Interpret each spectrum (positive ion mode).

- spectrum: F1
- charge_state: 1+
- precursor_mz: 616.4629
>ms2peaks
57.034 (0.05) (C3H5O+)
59.050 (1.00) (C3H7O+)
89.060 (0.14) (C4H9O2+)
115.076 (0.06) (C6H11O2+)
117.091 (0.33) (C6H13O2+)
133.085 (0.04)
175.133 (0.05) (C9H19O3+)
Result: [M+NH4]+ of C30H62O11; best candidate, uncertain: PPG (10), CC(O)COC(C)COC(C)COC(C)COC(C)COC(C)COC(C)COC(C)COC(C)COC(C)CO. Class: Organooxygen compounds. (p = 0.57). RT = 12.8 min.
Chance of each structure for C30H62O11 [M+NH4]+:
- PPG (10), CC(O)COC(C)COC(C)COC(C)COC(C)COC(C)COC(C)COC(C)COC(C)COC(C)CO: 57%
- CC(O)COC(C)COC(C)COC(C)COC(C)COCC(C)OCC(C)OCC(C)OCC(C)OCC(C)O: 6%
- something else: 37%

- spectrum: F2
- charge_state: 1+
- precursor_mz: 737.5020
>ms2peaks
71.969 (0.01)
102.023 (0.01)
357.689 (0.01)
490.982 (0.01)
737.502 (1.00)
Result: Ion formula C36H74NaO13+; adduct and structure open. Another ion of the same compound would help confirm this. RT = 12.9 min

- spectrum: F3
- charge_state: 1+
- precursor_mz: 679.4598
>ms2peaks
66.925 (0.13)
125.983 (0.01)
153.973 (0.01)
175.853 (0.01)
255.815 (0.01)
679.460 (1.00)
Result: Ion formula C33H68NaO12+; adduct and structure open. Another ion of the same compound would help confirm this. RT = 12.9 min

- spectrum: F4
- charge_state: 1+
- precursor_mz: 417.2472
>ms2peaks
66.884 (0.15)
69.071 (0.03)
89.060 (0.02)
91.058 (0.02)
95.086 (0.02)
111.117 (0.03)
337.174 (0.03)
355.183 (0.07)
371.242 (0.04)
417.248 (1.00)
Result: Mass differences fit CH2O2 to 371.242. Small ions: 111.117 C8H15+, 95.086 C7H11+, 89.060 C4H9O2+. RT = 13.0 min

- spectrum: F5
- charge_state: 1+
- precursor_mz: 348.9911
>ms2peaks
59.050 (0.05) (C3H7O+)
69.071 (0.05) (C5H9+)
97.029 (0.05)
136.063 (0.14)
139.016 (0.35)
196.975 (0.12)
215.024 (0.12)
272.875 (0.32)
272.983 (1.00)
348.991 (0.64) (precursor)
Result: [M+Na]+ of C9H18Cl3O4P; probably Tris(1-chloro-2-propyl)phosphate, CC(CCl)OP(=O)(OC(C)CCl)OC(C)CCl or a near isomer. Class: Organic phosphoric acids and derivatives. (p = 0.80). RT = 13.0 min.
Chance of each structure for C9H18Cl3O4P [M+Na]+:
- Tris(1-chloro-2-propyl)phosphate, CC(CCl)OP(=O)(OC(C)CCl)OC(C)CCl: 47%
- Tris(3-chloropropyl) phosphate, O=P(OCCCCl)(OCCCCl)OCCCCl: 9%
- Tris(2-chloropropyl) phosphate, CC(Cl)COP(=O)(OCC(C)Cl)OCC(C)Cl: 6%
- bis(1-chloropropan-2-yl) 2-chloropropyl phosphate, CC(Cl)COP(=O)(OC(C)CCl)OC(C)CCl: 5%
- something else: 33%

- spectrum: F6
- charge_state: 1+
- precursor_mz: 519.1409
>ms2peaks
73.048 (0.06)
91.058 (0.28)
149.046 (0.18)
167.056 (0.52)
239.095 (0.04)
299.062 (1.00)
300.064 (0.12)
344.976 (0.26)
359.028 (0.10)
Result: Reads as siloxane background ion. (p = 0.95). RT = 13.0 min

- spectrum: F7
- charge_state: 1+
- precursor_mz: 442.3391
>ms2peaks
57.035 (0.12) (C3H5O+)
59.050 (1.00) (C3H7O+)
89.060 (0.06) (C4H9O2+)
117.092 (0.43) (C6H13O2+)
133.086 (0.05) (C6H13O3+)
139.016 (0.06)
175.134 (0.08) (C9H19O3+)
362.046 (0.05)
Result: Best ion formula, uncertain: C21H48NO8+. Another ion of the same compound would help confirm this. (p = 0.58). RT = 13.0 min

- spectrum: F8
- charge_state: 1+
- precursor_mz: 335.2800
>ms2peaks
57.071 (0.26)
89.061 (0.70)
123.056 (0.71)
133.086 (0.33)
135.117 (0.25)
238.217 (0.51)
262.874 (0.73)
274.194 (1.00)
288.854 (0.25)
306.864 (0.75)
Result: Best ion formula, uncertain: C18H39O5+. Some main peaks are unassigned, so the spectrum may be mixed. RT = 13.0 min

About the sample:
Source: Bathymodiolus gladius
Mass spectrometer: Q Exactive
Preparation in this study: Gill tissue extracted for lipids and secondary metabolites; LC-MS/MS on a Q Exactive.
This injection: material: gill tissue
Dataset: Bathymodiolus comp
